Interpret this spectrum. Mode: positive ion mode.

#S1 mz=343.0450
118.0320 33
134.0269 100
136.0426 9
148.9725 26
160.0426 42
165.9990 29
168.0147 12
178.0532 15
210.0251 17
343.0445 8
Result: Formula candidates: C9H15N2O10S+ 0.12. Retention 78 s.

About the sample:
Species: Streptomyces sp.
Acquired on: Q Exactive
Method: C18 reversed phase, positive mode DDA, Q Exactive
Material: culture extract
Medium: ISP-2 agar
Time: 14 days
Extract: methanol
Title: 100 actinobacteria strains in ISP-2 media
